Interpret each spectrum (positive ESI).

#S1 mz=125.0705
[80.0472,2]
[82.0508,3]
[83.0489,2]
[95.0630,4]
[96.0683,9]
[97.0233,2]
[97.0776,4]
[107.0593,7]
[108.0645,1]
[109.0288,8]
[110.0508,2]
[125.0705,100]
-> C6H9N2O+; most likely C6H8N2O as [M+H]+. No structure assigned. Retention time: 32 s.

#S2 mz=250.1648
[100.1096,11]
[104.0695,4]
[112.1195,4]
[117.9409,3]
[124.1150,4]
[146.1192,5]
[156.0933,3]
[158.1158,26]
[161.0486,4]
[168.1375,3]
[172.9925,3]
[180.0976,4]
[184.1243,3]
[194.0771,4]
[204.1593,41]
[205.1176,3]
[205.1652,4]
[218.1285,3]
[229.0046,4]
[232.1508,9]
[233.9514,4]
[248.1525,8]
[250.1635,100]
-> C11H24NO5+; most likely C11H23NO5 as [M+H]+. No structure assigned. Retention time: 43 s.

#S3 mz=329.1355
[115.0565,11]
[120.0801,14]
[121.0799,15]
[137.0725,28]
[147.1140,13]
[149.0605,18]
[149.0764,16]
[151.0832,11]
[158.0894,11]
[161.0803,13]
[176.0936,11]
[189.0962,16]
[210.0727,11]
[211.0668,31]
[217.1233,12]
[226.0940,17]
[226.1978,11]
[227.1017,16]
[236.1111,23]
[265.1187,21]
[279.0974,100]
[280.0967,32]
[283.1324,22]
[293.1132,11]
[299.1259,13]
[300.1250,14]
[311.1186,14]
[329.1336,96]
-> Composition C14H21N2O7+; not identified further. A better scan would help confirm this. Retention time: 132 s.

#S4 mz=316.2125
[79.0538,2] = C6H7+
[84.0589,1]
[84.0751,2]
[95.0868,1]
[102.0902,32] = C5H12NO+
[103.0929,2]
[115.0390,2] = C5H7O3+
[123.1172,6] = C9H15+ loss of C7H15NO5
[124.1228,2]
[128.1009,3]
[129.0996,1]
[149.0608,6] = C9H9O2+ loss of C7H21NO3
[158.1134,1]
[159.1123,2]
[170.9925,1]
[174.1220,1]
[184.1727,2]
[186.0143,1]
[192.1171,1]
[199.1195,1]
[201.1271,1]
[212.9671,1]
[224.1020,1]
[228.1032,1]
[232.0963,1]
[273.1518,1]
[314.1683,1]
[316.2119,100] = C16H30NO5+ (precursor)
-> Tentative composition C16H30NO5+. Retention time: 140 s.

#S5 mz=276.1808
[84.0821,1]
[94.0604,1]
[103.0492,1]
[104.0705,53] = C4H10NO2+ loss of C9H16O3
[105.0728,3]
[119.0824,1]
[125.0643,1]
[137.0946,1]
[148.0773,1]
[154.1267,2]
[156.0730,1]
[165.1061,1]
[168.9781,1]
[172.1305,2]
[173.1544,1]
[184.1342,1]
[186.1457,1]
[190.0577,1]
[202.9986,1]
[211.9806,1]
[254.0890,1]
[256.2128,1]
[258.1426,1]
[258.1750,2]
[259.1203,1]
[259.1722,1]
[260.1814,1]
[276.1814,100] = C13H26NO5+ (precursor)
-> Tentative composition C13H26NO5+. A better scan would help confirm this. Retention time: 146 s.

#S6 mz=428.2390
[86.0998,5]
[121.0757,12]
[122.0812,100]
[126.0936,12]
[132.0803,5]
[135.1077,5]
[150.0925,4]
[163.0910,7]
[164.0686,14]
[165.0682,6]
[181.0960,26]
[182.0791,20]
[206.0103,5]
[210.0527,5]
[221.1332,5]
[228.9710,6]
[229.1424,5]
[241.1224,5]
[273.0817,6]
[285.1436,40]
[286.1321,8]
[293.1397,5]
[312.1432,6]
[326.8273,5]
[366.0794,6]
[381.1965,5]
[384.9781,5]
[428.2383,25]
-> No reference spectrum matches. Formula: undetermined. Low-mass fragments fit 122.0812 C4H12NO3+, 121.0757 C7H9N2+. Retention time: 151 s.

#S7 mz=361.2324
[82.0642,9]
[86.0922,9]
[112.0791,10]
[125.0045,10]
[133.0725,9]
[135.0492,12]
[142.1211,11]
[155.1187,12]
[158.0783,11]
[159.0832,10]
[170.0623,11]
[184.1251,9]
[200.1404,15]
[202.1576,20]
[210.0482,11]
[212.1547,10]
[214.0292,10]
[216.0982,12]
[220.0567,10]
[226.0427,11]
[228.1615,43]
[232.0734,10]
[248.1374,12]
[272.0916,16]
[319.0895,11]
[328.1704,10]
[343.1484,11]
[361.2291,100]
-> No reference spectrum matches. Formula: undetermined. Low-mass fragments fit 155.1187 C8H15N2O+. Retention time: 152 s.

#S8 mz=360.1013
[81.0658,5]
[86.0952,11]
[112.0738,6]
[120.0426,7]
[122.0561,13]
[124.0219,6] = C6H6NS+
[134.0479,16] = C7H6N2O+•
[137.0801,12]
[149.0704,48] = C8H9N2O+
[150.0733,11]
[158.0828,6] = C10H10N2+•
[168.0777,6] = C7H10N3O2+ loss of C10H8O2S
[171.0532,6] = C7H9NO4+•
[180.0359,10] = C8H8N2OS+•
[183.1111,6]
[183.1292,5]
[200.1386,11]
[201.0094,6] = C7H7NO4S+•
[212.0370,42] = C9H10NO3S+ loss of C8H8N2O
[228.1594,20]
[240.1593,56]
[253.1214,8] = C15H15N3O+•
[277.0534,6] = C14H13O4S+ loss of C3H5N3
[278.9584,6]
[280.1062,8] = C16H14N3O2+ loss of CH4O2S
[286.0974,8]
[327.1231,12] = C17H17N3O4+•
[360.1021,100] = C17H18N3O4S+ (precursor)
-> Composition C17H18N3O4S+; not identified further. Class: Benzimidazoles. A better scan would help confirm this. Retention time: 154 s.

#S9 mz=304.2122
[75.0521,1]
[81.0435,1]
[93.0681,1]
[96.0877,1]
[104.0700,18] = C4H10NO2+
[105.0742,2]
[110.0527,1]
[113.0605,1] = C6H9O2+ loss of C9H21NO3
[145.0532,1]
[164.0686,1]
[164.1572,2]
[169.0990,2]
[170.0614,1]
[182.1494,2]
[184.1457,1]
[200.1547,1]
[222.0100,1]
[229.1390,1]
[235.1623,1]
[243.1409,1]
[246.0342,1]
[267.1919,1]
[274.1674,1]
[280.1501,1]
[299.3266,1]
[302.1995,2]
[302.2305,1]
[304.2117,100] = C15H30NO5+ (precursor)
-> Tentative composition C15H30NO5+. A better scan would help confirm this. Retention time: 163 s.
Structure candidates for C15H29NO5 [M+H]+, most likely first: CCCCCC=CCOCC[N+](CO)(CO)C(C)C(=O)[O-] (0.06); CCCCCCC=COCC[N+](CO)(CO)C(C)C(=O)[O-] (0.05); CCCCC=CCCOCC[N+](CO)(CO)C(C)C(=O)[O-] (0.04); CCCC=CCCCOCC[N+](CO)(CO)C(C)C(=O)[O-] (0.04); CC=CCCCCCOCC[N+](CO)(CO)C(C)C(=O)[O-] (0.03); none of these (0.78)

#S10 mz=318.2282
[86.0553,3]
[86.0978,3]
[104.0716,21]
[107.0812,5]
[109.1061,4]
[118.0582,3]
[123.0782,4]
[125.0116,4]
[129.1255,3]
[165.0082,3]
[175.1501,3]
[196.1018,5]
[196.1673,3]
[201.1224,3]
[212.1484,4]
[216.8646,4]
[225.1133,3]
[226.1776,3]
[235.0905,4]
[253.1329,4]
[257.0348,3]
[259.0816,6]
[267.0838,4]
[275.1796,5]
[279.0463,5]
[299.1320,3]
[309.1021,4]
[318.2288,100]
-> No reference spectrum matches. Formula: undetermined. Low-mass fragments fit 107.0812 C3H11N2O2+, 104.0716 C4H10NO2+. Retention time: 170 s.

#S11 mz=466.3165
[91.0549,3]
[119.0763,4]
[126.0860,3]
[157.1035,4]
[165.0558,4]
[173.1158,3]
[210.1265,3]
[211.1501,6]
[227.1410,4]
[237.1601,5]
[243.1975,5]
[269.1048,4]
[277.2049,3]
[302.1693,4]
[309.2613,6]
[319.2404,8] = C24H31+ loss of C2H13NO6
[337.2532,32] = C24H33O+ loss of C2H11NO5
[338.2609,6]
[370.1931,4]
[394.2652,3]
[412.2849,100] = C26H38NO3+ loss of 3 H2O
[413.2877,31]
[415.1209,3]
[430.1943,4]
[430.2989,36]
[431.3278,6]
[449.3064,5]
[464.2936,4]
-> [M+H]+ of C26H43NO6; probably glycocholic acid, CC(CCC(=O)NCC(=O)O)C1CCC2C3C(O)CC4CC(O)CCC4(C)C3CC(O)C12C or a near isomer. Class: Steroids and steroid derivatives. A better scan would help confirm this. Retention time: 189 s.
Structure candidates for C26H43NO6 [M+H]+, most likely first: glycocholic acid, CC(CCC(=O)NCC(=O)O)C1CCC2C3C(O)CC4CC(O)CCC4(C)C3CC(O)C12C (0.43); CC(CCC(=O)NCC(=O)O)C1CCC2C3(O)CCC4CC(O)CCC4(C)C3CC(O)C12C (0.07); glycohyocholic acid, CC(CCC(=O)NCC(=O)O)C1CCC2C3C(O)C(O)C4CC(O)CCC4(C)C3CCC12C (0.03); none of these (0.47)

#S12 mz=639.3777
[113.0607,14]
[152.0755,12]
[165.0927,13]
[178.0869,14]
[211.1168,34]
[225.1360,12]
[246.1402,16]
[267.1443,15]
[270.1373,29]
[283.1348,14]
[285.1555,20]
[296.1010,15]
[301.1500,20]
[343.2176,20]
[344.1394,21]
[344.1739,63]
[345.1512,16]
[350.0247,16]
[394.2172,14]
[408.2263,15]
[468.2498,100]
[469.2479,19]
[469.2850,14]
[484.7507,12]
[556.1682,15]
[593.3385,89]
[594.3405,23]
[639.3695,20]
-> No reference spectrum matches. Formula: undetermined. Losses from the precursor: C2H6O to 593.3385. Low-mass fragments fit 113.0607 C6H9O2+. Retention time: 192 s.

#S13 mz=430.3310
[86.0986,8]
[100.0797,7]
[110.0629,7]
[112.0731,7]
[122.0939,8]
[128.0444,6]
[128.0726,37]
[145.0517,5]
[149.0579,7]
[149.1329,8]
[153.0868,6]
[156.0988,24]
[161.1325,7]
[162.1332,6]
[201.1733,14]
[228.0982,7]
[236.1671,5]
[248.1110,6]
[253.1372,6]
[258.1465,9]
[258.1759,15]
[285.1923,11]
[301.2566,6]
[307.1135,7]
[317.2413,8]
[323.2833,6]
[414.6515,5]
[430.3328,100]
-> Tentative composition C27H44NO3+. A better scan would help confirm this. Retention time: 193 s.

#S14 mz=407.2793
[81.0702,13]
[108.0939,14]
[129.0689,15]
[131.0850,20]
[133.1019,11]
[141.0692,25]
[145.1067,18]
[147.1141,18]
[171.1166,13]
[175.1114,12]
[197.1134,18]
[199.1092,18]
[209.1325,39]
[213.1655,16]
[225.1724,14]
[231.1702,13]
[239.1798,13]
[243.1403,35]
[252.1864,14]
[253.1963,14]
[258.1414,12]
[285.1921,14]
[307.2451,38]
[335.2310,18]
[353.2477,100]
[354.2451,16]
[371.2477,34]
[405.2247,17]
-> C24H39O5+; most likely C24H38O5 as [M+H]+. No structure assigned. Some main peaks are unassigned, so the spectrum may be mixed. Retention time: 196 s.

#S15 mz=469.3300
[119.0855,6] = C9H11+
[123.0387,3]
[128.0634,4]
[144.0936,3]
[145.0963,7] = C6H13N2O2+
[147.1159,4] = C11H15+
[169.0986,6]
[170.1089,6]
[175.1449,4]
[185.1330,3]
[199.1452,4] = C10H19N2O2+
[200.1521,3]
[209.1373,5] = C9H21O5+
[213.1636,9] = C16H21+
[214.1763,4]
[227.1487,4]
[227.1789,9] = C17H23+
[239.1801,6] = C18H23+
[254.1989,7]
[255.2117,4]
[259.1613,6]
[273.1853,6]
[319.2469,6] = C17H35O5+ loss of C8H10N2O
[355.2637,100] = C24H35O2+ loss of CH10N2O4
[356.2676,22]
[357.2666,5]
[373.2755,39] = C24H37O3+ loss of CH8N2O3
[374.2708,14] = C23H36NO3+ loss of C2H9NO3
-> C25H45N2O6+; most likely C25H41NO6 as [M+NH4]+. No structure assigned. A better scan would help confirm this. Retention time: 209 s.
Structure candidates for C25H41NO6 [M+NH4]+, most likely first: CC(CCC(=O)O)C1CCC2C3C(O)CC4CC(OC(N)=O)CCC4(C)C3CC(O)C12C (in silico) (0.16); none of these (0.84)
